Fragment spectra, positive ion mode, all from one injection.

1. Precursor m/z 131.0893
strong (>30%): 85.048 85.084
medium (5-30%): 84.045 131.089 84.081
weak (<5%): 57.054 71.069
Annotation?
Ion formula probably C6H12NO2+. The selected precursor is its M+1 isotope peak. RT = 19 s

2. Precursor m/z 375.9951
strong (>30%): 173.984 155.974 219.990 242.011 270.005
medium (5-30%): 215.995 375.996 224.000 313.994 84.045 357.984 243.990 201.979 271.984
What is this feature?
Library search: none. No confident formula. Neutral losses: H2O to 357.984. Low-mass fragments fit 84.045 C4H6NO+. RT = 19 s

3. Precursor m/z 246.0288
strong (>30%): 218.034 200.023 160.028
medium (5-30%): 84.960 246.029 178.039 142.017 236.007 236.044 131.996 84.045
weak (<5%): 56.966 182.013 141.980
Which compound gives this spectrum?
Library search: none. No confident formula. Neutral losses: CO to 218.034, CH2O2 to 200.023, C3H2O3 to 160.028. Low-mass fragments fit 84.045 C4H6NO+. RT = 32 s

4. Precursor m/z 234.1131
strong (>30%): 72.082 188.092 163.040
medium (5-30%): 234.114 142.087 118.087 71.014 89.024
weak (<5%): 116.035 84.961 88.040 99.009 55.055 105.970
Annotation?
Ion formula probably C13H16NO3+. This ion alone may not settle the call. Confidence 0.86. RT = 38 s.
Peak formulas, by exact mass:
71.014 C3H3O2+
72.082 C4H10N+
89.024 C3H5O3+
116.035 C4H6NO3+
118.087 C5H12NO2+
142.087 C7H12NO2+ (loss of C6H4O)
163.040 C9H7O3+ (loss of C4H9N)
234.114 precursor

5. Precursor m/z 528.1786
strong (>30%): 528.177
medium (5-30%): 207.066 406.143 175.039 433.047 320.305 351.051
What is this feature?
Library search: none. Candidate ion formulas, none certain: C27H31NO8P+ (score 0.76, explains 73%). Top candidate: [M+H]+ of C27H30NO8P. Assuming C27H31NO8P+: main product ions: 406.143 C20H25NO6P+, 207.066 C11H11O4+, 175.039 C10H7O3+. RT = 62 s

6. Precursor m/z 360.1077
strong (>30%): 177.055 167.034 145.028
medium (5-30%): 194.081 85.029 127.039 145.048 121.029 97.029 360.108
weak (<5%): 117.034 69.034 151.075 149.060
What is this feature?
Ion C18H18NO7+, likely [M+H]+ of C18H17NO7; structure open. Confidence 0.78. RT = 76 s.
Peak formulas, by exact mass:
85.029 C4H5O2+
97.029 C5H5O2+
117.034 C8H5O+
121.029 C7H5O2+
127.039 C6H7O3+
145.028 C9H5O2+
167.034 C8H7O4+
177.055 C10H9O3+
194.081 C10H12NO3+
360.108 precursor
Structure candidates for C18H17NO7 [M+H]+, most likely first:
COc1cc(C=CC(=O)NC(C(=O)O)c2ccc(O)c(O)c2)ccc1O (in silico) 9%
Avenanthramide 2, COc1cc(C=CC(=O)Nc2cc(OC)c(O)cc2C(=O)O)ccc1O 4%
none of these 87%

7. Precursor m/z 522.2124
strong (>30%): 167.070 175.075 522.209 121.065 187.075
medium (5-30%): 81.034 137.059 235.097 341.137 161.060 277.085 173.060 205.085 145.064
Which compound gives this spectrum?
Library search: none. Candidate ion formulas, none certain: C29H32NO8+ (score 0.31, explains 93%). Low-mass fragments fit 81.034 C5H5O+. RT = 86 s

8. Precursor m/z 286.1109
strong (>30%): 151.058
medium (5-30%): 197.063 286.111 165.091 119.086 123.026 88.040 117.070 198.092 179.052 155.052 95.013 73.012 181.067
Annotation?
Ion formula probably C13H20NO4S+. Confidence 0.80. RT = 101 s.
Peak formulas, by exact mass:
73.012 C3H5S+
88.040 C3H6NO2+
95.013 C5H3O2+
117.070 C9H9+
119.086 C9H11+
123.026 C7H7S+
151.058 C9H11S+
155.052 C8H11OS+
165.091 C10H13O2+
179.052 C10H11OS+
181.067 C10H13OS+
197.063 C10H13O2S+ (loss of C3H7NO2)
198.092 C13H12NO+ (loss of H8O3S)
286.111 precursor

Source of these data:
Source: Solanum tuberosum
MS platform: Orbitrap
This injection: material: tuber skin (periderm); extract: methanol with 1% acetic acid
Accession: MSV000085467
